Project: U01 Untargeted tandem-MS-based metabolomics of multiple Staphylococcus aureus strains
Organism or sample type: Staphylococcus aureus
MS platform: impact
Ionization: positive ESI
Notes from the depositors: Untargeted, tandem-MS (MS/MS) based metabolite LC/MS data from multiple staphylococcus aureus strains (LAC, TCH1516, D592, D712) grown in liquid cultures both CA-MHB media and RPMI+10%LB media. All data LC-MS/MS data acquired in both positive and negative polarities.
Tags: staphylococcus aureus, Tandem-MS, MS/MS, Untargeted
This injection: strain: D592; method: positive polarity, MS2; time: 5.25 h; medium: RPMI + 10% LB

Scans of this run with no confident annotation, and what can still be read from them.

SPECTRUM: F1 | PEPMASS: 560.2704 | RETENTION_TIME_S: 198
120.079  10 <C8H10N+> | 141.101  20 <C7H13N2O+> | 169.095  33 <C8H13N2O2+> | 170.099  3
217.131  8 | 245.112  100 <C10H17N2O5+> | 246.115  12 | 298.154  3
316.164  8 <C17H22N3O3+> | 392.181  9 | 489.233  3 | 560.269  11 <precursor>
END
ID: [M+H]+ of C27H37N5O8; probably CC(N)C(=O)N1CCCC1C(=O)NC(Cc1ccccc1)C(=O)N1CCCC1C(=O)NC(CCC(=O)O)C(=O)O or a near isomer.
Possible structures for C27H37N5O8 [M+H]+ (probability): CC(N)C(=O)N1CCCC1C(=O)NC(Cc1ccccc1)C(=O)N1CCCC1C(=O)NC(CCC(=O)O)C(=O)O (0.78) | other (0.22)

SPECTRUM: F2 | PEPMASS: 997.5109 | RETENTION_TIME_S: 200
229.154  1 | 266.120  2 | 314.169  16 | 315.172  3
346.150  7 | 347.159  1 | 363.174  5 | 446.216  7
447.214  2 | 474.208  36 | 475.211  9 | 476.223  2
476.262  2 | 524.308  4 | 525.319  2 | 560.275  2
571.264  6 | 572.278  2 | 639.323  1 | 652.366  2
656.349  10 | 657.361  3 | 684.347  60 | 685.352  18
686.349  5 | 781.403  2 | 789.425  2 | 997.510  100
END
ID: Likely formula C46H68N12O13 ([M+H]+, ion C46H69N12O13+).
Possible structures for C46H68N12O13 [M+H]+ (probability): CC(C)CC(NC(=O)C1CCCN1C(=O)C(CCC(N)=O)NC(=O)C(Cc1cnc[nH]1)NC(=O)C1CCCN1C(=O)C1CCC(=O)N1)C(=O)N1CCCC1C(=O)N1CCCC1C(=O)NC(C(=O)O)C(C)O (in silico) (0.08) | CCC(C)C(NC(=O)C1CCCN1C(=O)C(CCC(N)=O)NC(=O)C(Cc1cnc[nH]1)NC(=O)C1CCCN1C(=O)C1CCC(=O)N1)C(=O)N1CCCC1C(=O)N1CCCC1C(=O)NC(C(=O)O)C(C)O (in silico) (0.03) | other (0.89)

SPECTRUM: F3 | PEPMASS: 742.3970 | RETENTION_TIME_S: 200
155.079  8 | 169.133  9 <C9H17N2O+> | 197.127  11 <C10H17N2O2+> | 213.159  7 <C11H21N2O2+>
229.155  6 <C11H21N2O3+> | 247.128  8 | 254.151  7 | 256.127  4
284.123  38 | 300.153  11 | 355.197  12 | 369.211  10
383.192  52 | 384.193  12 | 397.207  32 | 398.207  7
399.223  7 | 415.216  5 | 468.279  18 | 469.289  5
496.276  53 | 497.279  13 | 567.354  8 | 595.340  19
596.346  10 | 643.329  17 <C28H47N6O11+ loss of C5H9NO> | 644.334  8 | 742.399  100 <precursor>
END
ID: [M+H]+ of C33H55N7O12; a weak lead is CCC(C)C(NC(=O)C(CCC(=O)O)NC(=O)CNC(=O)C1CCCN1C(=O)C(N)C(C)C)C(=O)NC(C(=O)NC(CCC(=O)O)C(=O)O)C(C)C or something close to it.
Possible structures for C33H55N7O12 [M+H]+ (probability): CCC(C)C(NC(=O)C(CCC(=O)O)NC(=O)CNC(=O)C1CCCN1C(=O)C(N)C(C)C)C(=O)NC(C(=O)NC(CCC(=O)O)C(=O)O)C(C)C (0.62) | CC(C)CC(NC(=O)C(CCC(=O)O)NC(=O)CNC(=O)C1CCCN1C(=O)C(N)C(C)C)C(=O)NC(C(=O)NC(CCC(=O)O)C(=O)O)C(C)C (in silico) (0.03) | other (0.35)

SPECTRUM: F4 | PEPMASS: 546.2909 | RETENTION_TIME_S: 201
116.070  9 <C5H10NO2+> | 129.099  3 | 136.074  14 <C8H10NO+> | 143.116  8 <C7H15N2O+>
171.113  7 <C8H15N2O2+> | 173.125  3 | 183.148  19 <C10H19N2O+> | 189.120  2
201.119  2 | 211.142  8 <C11H19N2O2+> | 215.139  3 | 233.127  100 <C13H17N2O2+>
234.132  14 | 235.143  4 <C13H19N2O2+> | 261.122  54 <C14H17N2O3+> | 262.125  8
263.136  3 | 268.164  6 <C13H22N3O3+> | 279.132  16 <C14H19N2O4+> | 280.134  3
286.175  18 <C13H24N3O4+> | 316.148  2 | 376.184  20 | 377.185  4
END
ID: [M+H]+ of C27H39N5O7; a weak lead is CC(N)C(=O)NC(C(=O)N1CCCC1C(=O)NC(Cc1ccc(O)cc1)C(=O)N1CCCC1C(=O)O)C(C)C or something close to it.
Possible structures for C27H39N5O7 [M+H]+ (probability): CC(N)C(=O)NC(C(=O)N1CCCC1C(=O)NC(Cc1ccc(O)cc1)C(=O)N1CCCC1C(=O)O)C(C)C (0.62) | other (0.38)

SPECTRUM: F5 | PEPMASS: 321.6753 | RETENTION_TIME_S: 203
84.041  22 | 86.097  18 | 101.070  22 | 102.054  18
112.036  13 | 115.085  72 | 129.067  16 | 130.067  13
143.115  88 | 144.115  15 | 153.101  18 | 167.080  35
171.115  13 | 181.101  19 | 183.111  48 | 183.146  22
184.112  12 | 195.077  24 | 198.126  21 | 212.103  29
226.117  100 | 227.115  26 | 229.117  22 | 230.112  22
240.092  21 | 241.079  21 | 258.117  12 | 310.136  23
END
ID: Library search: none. No formula scored well. By mass alone: 115.085 C5H11N2O+, 102.054 C4H8NO2+, 101.070 C4H9N2O+, 86.097 C5H12N+. Possible markers: 86.097 (leucine or isoleucine immonium).

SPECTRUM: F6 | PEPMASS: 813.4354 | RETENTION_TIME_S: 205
183.147  25 | 187.069  6 | 211.142  34 <C11H19N2O2+> | 212.146  5
215.139  5 <C10H19N2O3+> | 217.117  46 | 218.120  5 | 268.166  5
286.139  13 | 294.179  19 <C15H24N3O3+> | 312.190  85 | 313.195  17
318.165  45 | 319.168  7 | 383.191  12 | 387.188  8
496.276  14 | 498.253  11 | 510.292  8 | 528.302  100
529.306  30 | 530.306  6 | 569.332  6 | 579.315  8
597.324  61 | 598.326  21 | 627.376  5 | 813.437  33 <precursor>
END
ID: Likely formula C36H60N8O13 ([M+H]+, ion C36H61N8O13+).

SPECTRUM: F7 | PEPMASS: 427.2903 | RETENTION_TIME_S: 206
86.096  4 <C5H12N+> | 127.083  2 | 141.100  4 | 155.080  11 <C7H11N2O2+>
169.095  2 | 169.131  5 <C9H17N2O+> | 185.161  15 | 186.121  6
213.157  2 | 215.137  100 <C10H19N2O3+> | 216.141  10 | 256.127  4
284.122  16 <C12H18N3O5+> | 369.205  3
END
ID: Likely formula C21H38N4O5 ([M+H]+, ion C21H39N4O5+).
Possible structures for C21H38N4O5 [M+H]+ (probability): CC(C)CC(NC(=O)C(N)C(C)C)C(=O)N1CCCC1C(=O)NC(C(=O)O)C(C)C (0.17) | CCC(C)C(NC(=O)C(N)C(C)C)C(=O)N1CCCC1C(=O)NC(C(=O)O)C(C)C (in silico) (0.09) | other (0.74)

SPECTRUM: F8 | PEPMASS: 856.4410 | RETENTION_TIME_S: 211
155.080  5 <C7H11N2O2+> | 186.123  6 <C8H16N3O2+> | 213.161  2 | 214.118  6 <C9H16N3O3+>
230.113  16 | 247.129  3 | 256.126  4 | 284.122  51
285.125  6 | 369.211  17 | 370.215  4 | 397.207  49
398.210  8 | 468.282  7 | 496.275  22 | 497.235  7
497.276  6 | 511.205  4 | 593.296  2 | 610.321  9
611.318  5 | 625.318  5 | 643.330  100 | 644.332  31
645.336  7 | 709.389  8 | 710.388  3 | 856.443  25 <precursor>
END
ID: Likely formula C37H61N9O14 ([M+H]+, ion C37H62N9O14+).
Possible structures for C37H61N9O14 [M+H]+ (probability): CCC(C)C(NC(=O)C(CCC(=O)O)NC(=O)CNC(=O)C1CCCN1C(=O)C(NC(=O)C(N)CC(N)=O)C(C)C)C(=O)NC(C(=O)NC(CCC(=O)O)C(=O)O)C(C)C (in silico) (0.07) | CC(C)CC(NC(=O)C(CCC(=O)O)NC(=O)CNC(=O)C1CCCN1C(=O)C(NC(=O)C(N)CC(N)=O)C(C)C)C(=O)NC(C(=O)NC(CCC(=O)O)C(=O)O)C(C)C (in silico) (0.04) | other (0.89)

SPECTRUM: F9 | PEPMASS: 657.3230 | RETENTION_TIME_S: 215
169.132  1 <C9H17N2O+> | 183.148  2 <C10H19N2O+> | 197.126  1 <C8H18N2NaO2+> | 200.140  1 <C12H19NNa+>
211.138  2 <C6H19N4O4+> | 217.115  1 | 229.153  1 | 230.114  1
244.124  2 | 246.133  1 | 274.150  1 | 330.200  2
331.206  1 | 332.147  1 | 362.171  1 | 427.252  9
428.256  3 | 459.224  2 | 510.265  1 | 556.274  16
557.279  6 | 558.281  1 | 595.318  7 <C29H44N6NaO6+ loss of CH2O3> | 596.320  2
613.297  3 | 614.300  1 | 639.316  4 | 657.322  100 <precursor>
END
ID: Likely formula C30H46N6O9 ([M+Na]+, ion C30H46N6NaO9+). This ion alone may not settle the call.

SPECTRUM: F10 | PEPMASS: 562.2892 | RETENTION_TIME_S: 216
104.052  9 <C4H10NS+> | 130.083  4 | 141.102  3 | 157.095  2
169.095  2 | 175.105  11 | 185.090  19 | 186.095  3
188.068  3 | 201.102  4 | 203.100  11 | 217.133  2
229.099  3 | 229.153  100 <C11H21N2O3+> | 230.156  14 | 245.112  12 <C10H17N2O5+>
316.134  4 | 360.194  10 <C16H30N3O4S+> | 361.193  3
END
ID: Likely formula C24H43N5O8S ([M+H]+, ion C24H44N5O8S+).

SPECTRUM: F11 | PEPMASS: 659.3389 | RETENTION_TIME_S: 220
169.096  2 | 171.111  3 | 217.133  22 <C13H17N2O+> | 218.137  2
245.112  100 | 246.115  12 | 268.163  8 <C13H22N3O3+> | 316.164  3
387.238  4 | 392.181  6 | 415.231  3 | 489.232  15
490.236  5 | 556.272  2 | 560.268  2 | 657.321  13
659.337  3 <precursor>
END
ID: [M+H]+ of C32H46N6O9; probably CC(NC(=O)C(N)C(C)C)C(=O)N1CCCC1C(=O)NC(Cc1ccccc1)C(=O)N1CCCC1C(=O)NC(CCC(=O)O)C(=O)O or a near isomer.
Possible structures for C32H46N6O9 [M+H]+ (probability): CC(NC(=O)C(N)C(C)C)C(=O)N1CCCC1C(=O)NC(Cc1ccccc1)C(=O)N1CCCC1C(=O)NC(CCC(=O)O)C(=O)O (0.80) | other (0.20)

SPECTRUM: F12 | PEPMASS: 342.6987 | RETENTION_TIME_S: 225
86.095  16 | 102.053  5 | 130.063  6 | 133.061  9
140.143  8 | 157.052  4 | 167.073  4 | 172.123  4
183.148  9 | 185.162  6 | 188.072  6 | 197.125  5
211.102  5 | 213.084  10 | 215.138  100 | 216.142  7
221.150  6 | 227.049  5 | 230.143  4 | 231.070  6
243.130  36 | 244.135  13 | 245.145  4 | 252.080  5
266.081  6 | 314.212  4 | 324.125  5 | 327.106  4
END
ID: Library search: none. No formula scored well. By mass alone: 140.143 C9H18N+, 86.095 C5H12N+. Possible markers: 86.095 (leucine or isoleucine immonium).

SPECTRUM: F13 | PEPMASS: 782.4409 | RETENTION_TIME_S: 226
147.076  3 | 200.139  10 <C9H18N3O2+> | 211.144  3 | 228.131  4
230.113  3 | 244.129  3 | 248.121  6 | 280.203  2
308.194  11 | 309.196  3 | 325.185  4 | 409.248  7
410.244  2 | 440.255  2 | 458.261  7 | 459.263  2
537.306  4 | 538.291  3 | 555.313  100 | 556.316  32
557.318  6 | 636.374  3 | 782.441  9 <precursor>
END
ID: [M+H]+ of C35H59N9O11; a weak lead is CCC(C)C(NC(=O)C(N)CC(N)=O)C(=O)N1CCCC1C(=O)N1CCCC1C(=O)NC(CC(C)C)C(=O)NC(C(=O)NC(CCC(N)=O)C(=O)O)C(C)O or something close to it.
Possible structures for C35H59N9O11 [M+H]+ (probability): CCC(C)C(NC(=O)C(N)CC(N)=O)C(=O)N1CCCC1C(=O)N1CCCC1C(=O)NC(CC(C)C)C(=O)NC(C(=O)NC(CCC(N)=O)C(=O)O)C(C)O (0.26) | other (0.74)

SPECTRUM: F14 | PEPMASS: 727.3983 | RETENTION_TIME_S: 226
155.079  9 | 186.121  8 | 211.139  5 | 212.104  8
215.136  5 | 229.151  5 | 230.112  6 | 231.168  5
244.129  5 | 245.110  14 | 256.127  7 <C11H18N3O4+> | 284.124  74
285.125  10 | 286.177  14 | 300.156  5 | 314.162  5
369.211  22 | 397.206  45 | 398.208  6 | 415.214  6
489.228  7 | 496.270  5 | 497.270  8 | 514.285  100
515.289  24 | 516.294  6 | 611.307  7 <C26H43N8O9+> | 727.400  7 <precursor>
END
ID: Tentative composition C32H55N8O11+.

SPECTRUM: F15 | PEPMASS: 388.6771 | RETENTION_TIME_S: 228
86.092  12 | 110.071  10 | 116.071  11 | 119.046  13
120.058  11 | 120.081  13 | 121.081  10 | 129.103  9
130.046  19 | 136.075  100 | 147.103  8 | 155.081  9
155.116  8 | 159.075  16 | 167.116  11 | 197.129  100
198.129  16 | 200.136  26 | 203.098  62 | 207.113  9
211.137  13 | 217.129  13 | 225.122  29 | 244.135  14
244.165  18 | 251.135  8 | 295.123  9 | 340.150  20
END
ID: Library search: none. No formula scored well. By mass alone: 129.103 C6H13N2O+, 120.081 C8H10N+, 116.071 C5H10NO2+.

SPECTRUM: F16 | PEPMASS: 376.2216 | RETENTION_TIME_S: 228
86.097  17 <C5H12N+> | 120.080  7 <C8H10N+> | 130.047  12 | 132.098  8
136.074  100 <C8H10NO+> | 137.077  11 | 157.059  17 <C6H9N2O3+> | 167.081  37 <C8H11N2O2+>
169.132  11 <C9H17N2O+> | 173.127  16 <C8H17N2O2+> | 175.070  13 <C6H11N2O4+> | 181.095  39 <C9H13N2O2+>
183.148  32 <C10H19N2O+> | 184.104  14 | 195.075  20 <C9H11N2O3+> | 201.123  19 <C9H17N2O3+>
203.067  16 | 212.101  36 <C9H14N3O3+> | 227.100  21 <C10H15N2O4+> | 229.156  25
239.137  10 <C12H19N2O3+> | 241.077  7 | 244.129  13 <C10H18N3O4+> | 258.073  9
263.134  12 | 275.099  13 <C14H15N2O4+> | 292.126  31 <C14H18N3O4+ loss of C6H12> | 309.143  12
END
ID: Tentative composition C20H30N3O4+. This scan alone may not settle the call.
Possible structures for C20H29N3O4 [M+H]+ (probability): Phe-Pro-Ile, CCC(C)C(NC(=O)C1CCCN1C(=O)C(N)Cc1ccccc1)C(=O)O (0.17) | CC(C)C(NC(=O)C1CCN(C(=O)C(N)Cc2ccccc2)CC1)C(=O)O (0.05) | other (0.78)

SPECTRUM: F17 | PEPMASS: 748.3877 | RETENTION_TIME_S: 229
136.074  39 | 169.132  38 <C9H17N2O+> | 170.135  5 | 181.096  21 <C9H13N2O2+>
197.127  48 <C10H17N2O2+> | 198.132  6 | 209.088  5 <C5H13N4O5+> | 227.102  4
231.169  22 <C11H23N2O3+> | 245.110  6 <C5H17N4O7+> | 258.107  8 | 264.135  4
275.100  10 | 280.164  10 <C14H22N3O3+> | 292.128  49 | 293.131  9
326.169  4 | 328.220  100 | 329.225  16 | 404.142  4
421.170  31 | 422.168  8 | 439.255  6 | 457.259  23
458.267  7 | 518.222  4 | 617.293  5 | 748.382  22 <precursor>
END
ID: [M+H]+ of C35H53N7O11; a weak lead is CC(C)CC(NC(=O)C(NC(=O)C1CCCN1C(=O)C(CCC(=O)O)NC(=O)C(CCC(N)=O)NC(=O)C(N)Cc1ccc(O)cc1)C(C)C)C(=O)O or something close to it.
Possible structures for C35H53N7O11 [M+H]+ (probability): CC(C)CC(NC(=O)C(NC(=O)C1CCCN1C(=O)C(CCC(=O)O)NC(=O)C(CCC(N)=O)NC(=O)C(N)Cc1ccc(O)cc1)C(C)C)C(=O)O (0.52) | other (0.48)

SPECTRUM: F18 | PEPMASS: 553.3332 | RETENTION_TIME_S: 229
126.054  2 | 141.100  2 | 155.118  2 | 167.120  2
183.112  3 | 195.110  4 | 200.138  22 <C9H18N3O2+> | 201.140  3
228.132  7 | 229.153  83 <C11H21N2O3+> | 230.156  10 | 325.186  3
326.206  100 <C16H28N3O4+> | 327.210  19 | 328.211  4
END
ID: [M+H]+ of C26H44N6O7; a weak lead is CCC(C)C(NC(=O)C(N)CC(N)=O)C(=O)N1CCCC1C(=O)N1CCCC1C(=O)NC(CC(C)C)C(=O)O or something close to it.
Possible structures for C26H44N6O7 [M+H]+ (probability): CCC(C)C(NC(=O)C(N)CC(N)=O)C(=O)N1CCCC1C(=O)N1CCCC1C(=O)NC(CC(C)C)C(=O)O (0.30) | CCC(C)C(NC(=O)C1CCCN1C(=O)C1CCCN1C(=O)C(NC(=O)C(N)CC(N)=O)C(C)CC)C(=O)O (in silico) (0.10) | other (0.60)

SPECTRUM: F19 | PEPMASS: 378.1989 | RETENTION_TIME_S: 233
86.096  13 <C5H12N+> | 120.079  100 | 121.082  10 | 125.069  14 <C6H9N2O+>
139.086  16 <C7H11N2O+> | 157.066  17 | 159.087  13 | 167.080  55 <C8H11N2O2+>
175.067  10 | 183.108  11 | 183.148  31 <C10H19N2O+> | 184.106  34 <C8H14N3O2+>
195.055  8 <C12H7N2O+> | 201.125  9 | 203.064  18 <C7H11N2O5+> | 212.100  49 <C9H14N3O3+>
215.135  10 | 217.133  76 <C13H17N2O+> | 218.137  12 | 226.119  8
229.153  60 <C11H21N2O3+> | 230.155  15 | 239.133  17 | 243.135  17
267.135  16 | 279.165  22 | 309.143  23 <C15H21N2O5+ loss of C4H7N> | 316.154  8 <C18H22NO4+ loss of CH6N2O>
END
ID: Tentative composition C19H28N3O5+. This scan alone may not settle the call.
